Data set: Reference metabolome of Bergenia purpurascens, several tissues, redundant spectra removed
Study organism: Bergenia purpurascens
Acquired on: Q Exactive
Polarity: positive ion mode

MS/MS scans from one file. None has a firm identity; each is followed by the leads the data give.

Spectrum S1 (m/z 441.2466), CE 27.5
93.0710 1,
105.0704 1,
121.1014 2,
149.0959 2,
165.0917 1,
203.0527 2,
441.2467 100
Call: Best ion formula, uncertain: C21H38NaO8+. Confidence 0.51.
Possible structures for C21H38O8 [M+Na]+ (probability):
  Pumilaside A, CC(C)C1CCC2(C)C(O)CCC(C)(O)C2C1OC1OC(CO)C(O)C(O)C1O, p=0.12
  not listed, p=0.88
Annotated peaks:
  105.0704: C8H9+
  121.1014: C9H13+
  149.0959: C10H13O+
  165.0917: C10H13O2+
  203.0527: C6H12NaO6+
  441.2467: C21H38NaO8+ (precursor)

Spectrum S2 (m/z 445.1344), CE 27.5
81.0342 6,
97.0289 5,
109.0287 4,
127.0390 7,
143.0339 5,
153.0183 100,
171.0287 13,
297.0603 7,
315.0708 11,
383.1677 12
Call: Likely formula C19H24O12 ([M+H]+, ion C19H25O12+). Confidence 0.87.
Possible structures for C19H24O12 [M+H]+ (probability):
  CC1CC(OC2OC(COC(=O)c3cc(O)c(O)c(O)c3)C(O)C(O)C2O)CC(=O)O1 (in silico), p=0.13
  not listed, p=0.87
Annotated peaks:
  81.0342: C5H5O+
  97.0289: C5H5O2+
  109.0287: C6H5O2+
  127.0390: C6H7O3+
  143.0339: C6H7O4+
  153.0183: C7H5O4+
  171.0287: C7H7O5+
  297.0603: C13H13O8+ (loss of C6H12O4)
  315.0708: C13H15O9+ (loss of C6H10O3)

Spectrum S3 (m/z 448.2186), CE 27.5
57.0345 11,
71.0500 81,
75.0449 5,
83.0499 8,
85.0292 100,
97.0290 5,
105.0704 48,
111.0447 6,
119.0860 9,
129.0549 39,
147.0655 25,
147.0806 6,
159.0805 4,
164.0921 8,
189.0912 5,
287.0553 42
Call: [M+NH4]+ of C20H30O10; a weak lead is CC1OC(OC2C(O)C(CO)OC(OCCc3ccccc3)C2O)C(O)C(O)C1O or something close to it. Likely class: Organooxygen compounds. Confidence 0.52.
Annotated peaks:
  57.0345: C3H5O+
  71.0500: C4H7O+
  75.0449: C3H7O2+
  83.0499: C5H7O+
  85.0292: C4H5O2+
  97.0290: C5H5O2+
  105.0704: C8H9+
  111.0447: C6H7O2+
  119.0860: C9H11+
  129.0549: C6H9O3+
  147.0655: C6H11O4+
  147.0806: C10H11O+
  159.0805: C11H11O+
  164.0921: C6H14NO4+
  189.0912: C12H13O2+

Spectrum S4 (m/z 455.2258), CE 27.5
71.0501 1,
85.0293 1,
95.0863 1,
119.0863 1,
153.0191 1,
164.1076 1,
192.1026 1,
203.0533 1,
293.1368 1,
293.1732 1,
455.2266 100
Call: Best ion formula, uncertain: C21H36NaO9+. Confidence 0.78.
Annotated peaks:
  71.0501: C4H7O+
  85.0293: C4H5O2+
  95.0863: C7H11+
  119.0863: C9H11+
  153.0191: C7H5O4+
  203.0533: C6H12NaO6+
  293.1368: C14H22NaO5+ (loss of C7H14O4)
  293.1732: C15H26NaO4+ (loss of C6H10O5)
  455.2266: C21H36NaO9+ (precursor)

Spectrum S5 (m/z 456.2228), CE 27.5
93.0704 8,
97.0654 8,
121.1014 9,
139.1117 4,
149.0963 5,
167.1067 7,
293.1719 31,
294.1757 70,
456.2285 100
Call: Low-mass fragments fit 149.0963 C10H13O+, 139.1117 C9H15O+, 121.1014 C9H13+, 97.0654 C6H9O+, 93.0704 C7H9+.

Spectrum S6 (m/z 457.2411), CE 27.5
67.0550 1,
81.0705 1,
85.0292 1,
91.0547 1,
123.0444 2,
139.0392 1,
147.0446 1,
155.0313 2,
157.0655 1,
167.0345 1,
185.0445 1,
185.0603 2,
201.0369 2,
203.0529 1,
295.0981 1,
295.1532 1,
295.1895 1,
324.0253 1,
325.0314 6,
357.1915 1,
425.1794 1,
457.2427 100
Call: Best ion formula, uncertain: C21H38NaO9+. Confidence 0.58.
Annotated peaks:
  67.0550: C5H7+
  81.0705: C6H9+
  85.0292: C4H5O2+
  91.0547: C7H7+
  123.0444: C7H7O2+
  139.0392: C7H7O3+
  147.0446: C9H7O2+
  155.0313: C5H8NaO4+
  157.0655: C11H9O+
  167.0345: C8H7O4+
  185.0445: C8H9O5+
  185.0603: C12H9O2+
  201.0369: C6H10NaO6+
  203.0529: C6H12NaO6+
  295.1895: C17H27O4+ (loss of C4H11NaO5)
  357.1915: C18H29O7+ (loss of C3H9NaO2)
  457.2427: C21H38NaO9+ (precursor)

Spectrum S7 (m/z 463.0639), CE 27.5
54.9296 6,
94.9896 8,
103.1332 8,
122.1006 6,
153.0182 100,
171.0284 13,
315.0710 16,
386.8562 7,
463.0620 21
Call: Candidate ion formulas, none certain: C17H20O13P+ 0.27; C19H20KO11+ 0.09.

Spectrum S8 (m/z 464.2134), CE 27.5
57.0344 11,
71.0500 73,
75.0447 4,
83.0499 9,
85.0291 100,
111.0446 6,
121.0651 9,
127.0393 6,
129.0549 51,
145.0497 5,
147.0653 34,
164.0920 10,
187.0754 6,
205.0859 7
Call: [M+NH4]+ of C20H30O11; a weak lead is CC1OC(OCC2OC(OCCc3ccc(O)cc3)C(O)C(O)C2O)C(O)C(O)C1O or something close to it. Likely class: Organooxygen compounds. Confidence 0.51.
Possible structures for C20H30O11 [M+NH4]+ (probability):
  crosatoside B, CC1OC(OC2C(OCCc3ccc(O)cc3)OC(CO)C(O)C2O)C(O)C(O)C1O, p=0.08
  CC1OC(OCC2OC(Oc3ccc(CCO)cc3)C(O)C(O)C2O)C(O)C(O)C1O, p=0.07
  CC1OC(OCC2OC(OCCc3ccc(O)cc3)C(O)C(O)C2O)C(O)C(O)C1O, p=0.05
  not listed, p=0.80
Annotated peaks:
  57.0344: C3H5O+
  71.0500: C4H7O+
  75.0447: C3H7O2+
  83.0499: C5H7O+
  85.0291: C4H5O2+
  111.0446: C6H7O2+
  121.0651: C8H9O+
  127.0393: C6H7O3+
  129.0549: C6H9O3+
  145.0497: C6H9O4+
  147.0653: C6H11O4+
  164.0920: C6H14NO4+
  187.0754: C12H11O2+
  205.0859: C12H13O3+

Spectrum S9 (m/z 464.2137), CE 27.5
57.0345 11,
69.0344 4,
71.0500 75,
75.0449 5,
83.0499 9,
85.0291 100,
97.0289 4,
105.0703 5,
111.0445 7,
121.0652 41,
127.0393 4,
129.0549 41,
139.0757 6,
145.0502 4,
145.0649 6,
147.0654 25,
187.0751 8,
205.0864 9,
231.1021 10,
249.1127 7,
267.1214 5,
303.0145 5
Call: [M+NH4]+ of C20H30O11; a weak lead is CC1OC(OCC2OC(OCCc3ccc(O)cc3)C(O)C(O)C2O)C(O)C(O)C1O or something close to it. Confidence 0.51.
Possible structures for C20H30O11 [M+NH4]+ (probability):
  crosatoside B, CC1OC(OC2C(OCCc3ccc(O)cc3)OC(CO)C(O)C2O)C(O)C(O)C1O, p=0.08
  CC1OC(OCC2OC(Oc3ccc(CCO)cc3)C(O)C(O)C2O)C(O)C(O)C1O, p=0.07
  CC1OC(OCC2OC(OCCc3ccc(O)cc3)C(O)C(O)C2O)C(O)C(O)C1O, p=0.05
  not listed, p=0.80
Annotated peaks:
  57.0345: C3H5O+
  69.0344: C4H5O+
  71.0500: C4H7O+
  75.0449: C3H7O2+
  83.0499: C5H7O+
  85.0291: C4H5O2+
  97.0289: C5H5O2+
  105.0703: C8H9+
  111.0445: C6H7O2+
  121.0652: C8H9O+
  127.0393: C6H7O3+
  129.0549: C6H9O3+
  139.0757: C8H11O2+
  145.0502: C6H9O4+
  145.0649: C10H9O+
  147.0654: C6H11O4+
  187.0751: C12H11O2+
  205.0864: C12H13O3+
  231.1021: C14H15O3+
  249.1127: C14H17O4+

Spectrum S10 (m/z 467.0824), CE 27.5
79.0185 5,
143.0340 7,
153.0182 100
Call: [M+H-H2O]+ of C20H20O14; a weak lead is O=C(OCC1OC(OC(=O)c2cc(O)c(O)c(O)c2)C(O)C(O)C1O)c1cc(O)c(O)c(O)c1 or something close to it. Confidence 0.57.
Possible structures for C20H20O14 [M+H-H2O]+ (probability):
  Hamamelitannin, O=C(OCC1OC(O)C(O)(COC(=O)c2cc(O)c(O)c(O)c2)C1O)c1cc(O)c(O)c(O)c1, p=0.10
  O=C(OCC1OC(O)C(OC(=O)c2cc(O)c(O)c(O)c2)C(O)C1O)c1cc(O)c(O)c(O)c1, p=0.09
  O=C(OCC1OC(OC(=O)c2cc(O)c(O)c(O)c2)C(O)C(O)C1O)c1cc(O)c(O)c(O)c1, p=0.08
  O=CC(O)C(O)C(OC(=O)c1cc(O)c(O)c(O)c1)C(O)COC(=O)c1cc(O)c(O)c(O)c1, p=0.06
  O=C(OCC1OC(O)C(O)C(OC(=O)c2cc(O)c(O)c(O)c2)C1O)c1cc(O)c(O)c(O)c1, p=0.04
  not listed, p=0.63
Annotated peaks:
  79.0185: C5H3O+
  143.0340: C6H7O4+
  153.0182: C7H5O4+

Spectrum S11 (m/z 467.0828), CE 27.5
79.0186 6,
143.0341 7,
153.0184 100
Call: [M+H-H2O]+ of C20H20O14; a weak lead is O=C(OCC1OC(OC(=O)c2cc(O)c(O)c(O)c2)C(O)C(O)C1O)c1cc(O)c(O)c(O)c1 or something close to it. Likely class: Benzene and substituted derivatives. Confidence 0.57.
Possible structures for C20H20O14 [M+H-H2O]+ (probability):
  Hamamelitannin, O=C(OCC1OC(O)C(O)(COC(=O)c2cc(O)c(O)c(O)c2)C1O)c1cc(O)c(O)c(O)c1, p=0.10
  O=C(OCC1OC(O)C(OC(=O)c2cc(O)c(O)c(O)c2)C(O)C1O)c1cc(O)c(O)c(O)c1, p=0.09
  O=C(OCC1OC(OC(=O)c2cc(O)c(O)c(O)c2)C(O)C(O)C1O)c1cc(O)c(O)c(O)c1, p=0.08
  O=CC(O)C(O)C(OC(=O)c1cc(O)c(O)c(O)c1)C(O)COC(=O)c1cc(O)c(O)c(O)c1, p=0.06
  O=C(OCC1OC(O)C(O)C(OC(=O)c2cc(O)c(O)c(O)c2)C1O)c1cc(O)c(O)c(O)c1, p=0.04
  not listed, p=0.63
Annotated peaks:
  79.0186: C5H3O+
  143.0341: C6H7O4+
  153.0184: C7H5O4+

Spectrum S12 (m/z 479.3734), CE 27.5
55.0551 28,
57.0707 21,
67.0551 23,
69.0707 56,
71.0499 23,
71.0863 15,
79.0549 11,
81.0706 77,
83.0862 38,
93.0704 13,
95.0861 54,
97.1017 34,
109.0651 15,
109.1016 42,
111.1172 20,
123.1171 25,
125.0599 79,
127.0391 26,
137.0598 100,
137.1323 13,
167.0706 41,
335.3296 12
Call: Likely formula C29H50O5 ([M+H]+, ion C29H51O5+). Confidence 0.79.
Annotated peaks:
  55.0551: C4H7+
  57.0707: C4H9+
  67.0551: C5H7+
  69.0707: C5H9+
  71.0499: C4H7O+
  71.0863: C5H11+
  79.0549: C6H7+
  81.0706: C6H9+
  83.0862: C6H11+
  93.0704: C7H9+
  95.0861: C7H11+
  97.1017: C7H13+
  109.0651: C7H9O+
  109.1016: C8H13+
  111.1172: C8H15+
  123.1171: C9H15+
  125.0599: C7H9O2+
  127.0391: C6H7O3+
  137.0598: C8H9O2+
  137.1323: C10H17+
  167.0706: C9H11O3+

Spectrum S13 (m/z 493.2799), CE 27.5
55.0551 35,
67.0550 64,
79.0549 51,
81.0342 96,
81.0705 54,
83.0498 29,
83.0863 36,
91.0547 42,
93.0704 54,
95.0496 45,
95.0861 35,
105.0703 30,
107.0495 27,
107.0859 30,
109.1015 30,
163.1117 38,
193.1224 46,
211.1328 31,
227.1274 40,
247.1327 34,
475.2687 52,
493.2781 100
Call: Best ion formula, uncertain: C27H41O8+. Confidence 0.81.
Annotated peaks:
  55.0551: C4H7+
  67.0550: C5H7+
  79.0549: C6H7+
  81.0342: C5H5O+
  81.0705: C6H9+
  83.0498: C5H7O+
  83.0863: C6H11+
  91.0547: C7H7+
  93.0704: C7H9+
  95.0496: C6H7O+
  95.0861: C7H11+
  105.0703: C8H9+
  107.0495: C7H7O+
  107.0859: C8H11+
  109.1015: C8H13+
  163.1117: C11H15O+
  193.1224: C12H17O2+
  211.1328: C12H19O3+
  227.1274: C12H19O4+
  247.1327: C15H19O3+
  475.2687: C27H39O7+ (loss of H2O)
  493.2781: C27H41O8+ (precursor)

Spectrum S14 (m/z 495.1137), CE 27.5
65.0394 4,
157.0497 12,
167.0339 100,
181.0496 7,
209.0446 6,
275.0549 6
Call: [M+H]+ of C22H22O13; a weak lead is COc1cc(C(=O)OCC2OC3c4c(cc(O)c(OC)c4O)C(=O)OC3C(O)C2O)cc(O)c1O or something close to it. Confidence 0.52.
Annotated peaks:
  65.0394: C5H5+
  157.0497: C7H9O4+
  167.0339: C8H7O4+
  181.0496: C9H9O4+
  209.0446: C10H9O5+
  275.0549: C14H11O6+

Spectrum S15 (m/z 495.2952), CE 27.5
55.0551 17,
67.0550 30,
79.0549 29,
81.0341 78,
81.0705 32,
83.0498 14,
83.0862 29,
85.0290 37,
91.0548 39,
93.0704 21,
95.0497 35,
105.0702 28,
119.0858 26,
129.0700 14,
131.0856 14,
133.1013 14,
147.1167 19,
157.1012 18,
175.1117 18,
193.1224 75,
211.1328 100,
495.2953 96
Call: Best ion formula, uncertain: C27H43O8+. Confidence 0.83.
Annotated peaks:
  55.0551: C4H7+
  67.0550: C5H7+
  79.0549: C6H7+
  81.0341: C5H5O+
  81.0705: C6H9+
  83.0498: C5H7O+
  83.0862: C6H11+
  85.0290: C4H5O2+
  91.0548: C7H7+
  93.0704: C7H9+
  95.0497: C6H7O+
  105.0702: C8H9+
  119.0858: C9H11+
  129.0700: C10H9+
  131.0856: C10H11+
  133.1013: C10H13+
  147.1167: C11H15+
  157.1012: C12H13+
  175.1117: C12H15O+
  193.1224: C12H17O2+
  211.1328: C12H19O3+
  495.2953: C27H43O8+ (precursor)

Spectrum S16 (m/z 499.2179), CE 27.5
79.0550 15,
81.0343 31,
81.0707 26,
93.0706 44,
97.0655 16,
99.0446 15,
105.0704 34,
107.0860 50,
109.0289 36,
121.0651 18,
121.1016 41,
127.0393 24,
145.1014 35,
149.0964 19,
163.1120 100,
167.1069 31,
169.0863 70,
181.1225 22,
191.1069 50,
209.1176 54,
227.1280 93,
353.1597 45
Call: Best ion formula, uncertain: C24H35O11+. Confidence 0.82.
Annotated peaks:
  79.0550: C6H7+
  81.0343: C5H5O+
  81.0707: C6H9+
  93.0706: C7H9+
  97.0655: C6H9O+
  99.0446: C5H7O2+
  105.0704: C8H9+
  107.0860: C8H11+
  109.0289: C6H5O2+
  121.0651: C8H9O+
  121.1016: C9H13+
  127.0393: C6H7O3+
  145.1014: C11H13+
  149.0964: C10H13O+
  163.1120: C11H15O+
  167.1069: C10H15O2+
  169.0863: C9H13O3+
  181.1225: C11H17O2+
  191.1069: C12H15O2+
  209.1176: C12H17O3+
  227.1280: C12H19O4+
  353.1597: C18H25O7+ (loss of C6H10O4)

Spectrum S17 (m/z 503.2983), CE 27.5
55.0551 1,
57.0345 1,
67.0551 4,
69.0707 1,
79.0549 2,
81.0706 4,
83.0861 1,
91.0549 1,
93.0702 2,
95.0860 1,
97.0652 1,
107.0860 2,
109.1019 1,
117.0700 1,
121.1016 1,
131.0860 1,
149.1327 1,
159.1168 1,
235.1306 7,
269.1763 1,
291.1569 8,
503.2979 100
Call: Likely formula C27H44O7 ([M+Na]+, ion C27H44NaO7+). Confidence 0.87.
Annotated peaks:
  55.0551: C4H7+
  57.0345: C3H5O+
  67.0551: C5H7+
  69.0707: C5H9+
  79.0549: C6H7+
  81.0706: C6H9+
  83.0861: C6H11+
  91.0549: C7H7+
  93.0702: C7H9+
  95.0860: C7H11+
  97.0652: C6H9O+
  107.0860: C8H11+
  109.1019: C8H13+
  117.0700: C9H9+
  121.1016: C9H13+
  131.0860: C10H11+
  149.1327: C11H17+
  159.1168: C12H15+
  235.1306: C12H20NaO3+
  291.1569: C15H24NaO4+
  503.2979: C27H44NaO7+ (precursor)

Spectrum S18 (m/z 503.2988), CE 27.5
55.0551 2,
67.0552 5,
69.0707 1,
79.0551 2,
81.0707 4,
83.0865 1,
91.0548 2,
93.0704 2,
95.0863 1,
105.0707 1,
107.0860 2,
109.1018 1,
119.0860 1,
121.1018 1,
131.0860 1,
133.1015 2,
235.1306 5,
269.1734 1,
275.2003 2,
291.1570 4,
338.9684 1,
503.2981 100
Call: Likely formula C27H44O7 ([M+Na]+, ion C27H44NaO7+). Confidence 0.87.
Annotated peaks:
  55.0551: C4H7+
  67.0552: C5H7+
  69.0707: C5H9+
  79.0551: C6H7+
  81.0707: C6H9+
  83.0865: C6H11+
  91.0548: C7H7+
  93.0704: C7H9+
  95.0863: C7H11+
  105.0707: C8H9+
  107.0860: C8H11+
  109.1018: C8H13+
  119.0860: C9H11+
  121.1018: C9H13+
  131.0860: C10H11+
  133.1015: C10H13+
  235.1306: C12H20NaO3+
  275.2003: C18H27O2+
  291.1570: C15H24NaO4+
  503.2981: C27H44NaO7+ (precursor)

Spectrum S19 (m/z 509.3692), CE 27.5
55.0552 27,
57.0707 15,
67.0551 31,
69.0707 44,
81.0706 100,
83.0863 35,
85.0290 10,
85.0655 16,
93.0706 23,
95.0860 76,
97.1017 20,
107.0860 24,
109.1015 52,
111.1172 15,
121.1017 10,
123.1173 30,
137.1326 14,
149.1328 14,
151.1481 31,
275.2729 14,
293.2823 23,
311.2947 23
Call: Best ion formula, uncertain: C26H53O9+. Confidence 0.58.
Annotated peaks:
  55.0552: C4H7+
  57.0707: C4H9+
  67.0551: C5H7+
  69.0707: C5H9+
  81.0706: C6H9+
  83.0863: C6H11+
  85.0290: C4H5O2+
  85.0655: C5H9O+
  93.0706: C7H9+
  95.0860: C7H11+
  97.1017: C7H13+
  107.0860: C8H11+
  109.1015: C8H13+
  111.1172: C8H15+
  121.1017: C9H13+
  123.1173: C9H15+
  137.1326: C10H17+
  149.1328: C11H17+
  151.1481: C11H19+
  275.2729: C20H35+
  311.2947: C20H39O2+ (loss of C6H14O7)

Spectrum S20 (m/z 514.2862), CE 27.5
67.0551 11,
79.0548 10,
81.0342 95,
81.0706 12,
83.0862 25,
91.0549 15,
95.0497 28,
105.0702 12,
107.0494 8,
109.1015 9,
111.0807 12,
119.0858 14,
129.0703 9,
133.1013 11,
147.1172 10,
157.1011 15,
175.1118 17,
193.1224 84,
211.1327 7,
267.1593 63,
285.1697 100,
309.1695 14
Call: Likely formula C22H40O12 ([M+NH4]+, ion C22H44NO12+). Confidence 0.96.
Annotated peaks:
  67.0551: C5H7+
  79.0548: C6H7+
  81.0342: C5H5O+
  81.0706: C6H9+
  83.0862: C6H11+
  91.0549: C7H7+
  95.0497: C6H7O+
  105.0702: C8H9+
  107.0494: C7H7O+
  109.1015: C8H13+
  111.0807: C7H11O+
  119.0858: C9H11+
  129.0703: C10H9+
  133.1013: C10H13+
  147.1172: C11H15+
  157.1011: C12H13+
  175.1118: C12H15O+
  193.1224: C12H17O2+
  211.1327: C12H19O3+
  267.1593: C15H23O4+

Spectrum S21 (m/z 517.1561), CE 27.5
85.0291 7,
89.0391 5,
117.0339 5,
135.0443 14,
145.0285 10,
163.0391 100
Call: [M+H]+ of C22H28O14; a weak lead is O=C(C=Cc1ccc(OC2OC(CO)C(O)C(O)C2O)c(O)c1)OC1CC(O)(C(=O)O)CC(O)C1O or something close to it. Confidence 0.52.
Possible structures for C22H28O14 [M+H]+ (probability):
  O=C(C=Cc1ccc(OC2OC(CO)C(O)C(O)C2O)c(O)c1)OC1CC(O)(C(=O)O)CC(O)C1O, p=0.13
  4-O-(4-O-glucopyranosylcaffeoyl)quinic acid, O=C(C=Cc1ccc(OC2OC(CO)C(O)C(O)C2O)c(O)c1)OC1C(O)CC(O)(C(=O)O)CC1O, p=0.06
  not listed, p=0.81
Annotated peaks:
  85.0291: C4H5O2+
  89.0391: C7H5+
  117.0339: C8H5O+
  135.0443: C8H7O2+
  145.0285: C9H5O2+
  163.0391: C9H7O3+

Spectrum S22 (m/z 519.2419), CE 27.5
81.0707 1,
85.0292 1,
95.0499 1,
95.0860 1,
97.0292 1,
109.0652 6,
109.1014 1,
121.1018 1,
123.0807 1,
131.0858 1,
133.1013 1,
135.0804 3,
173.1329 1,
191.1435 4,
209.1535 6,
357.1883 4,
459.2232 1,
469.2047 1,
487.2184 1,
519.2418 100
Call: Precursor loses C6H10O5 to 357.1883. Low-mass fragments fit 173.1329 C13H17+, 135.0804 C9H11O+, 133.1013 C10H13+, 131.0858 C10H11+, 123.0807 C8H11O+, 109.1014 C8H13+, 109.0652 C7H9O+, 95.0860 C7H11+. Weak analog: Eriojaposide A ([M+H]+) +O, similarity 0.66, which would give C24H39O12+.
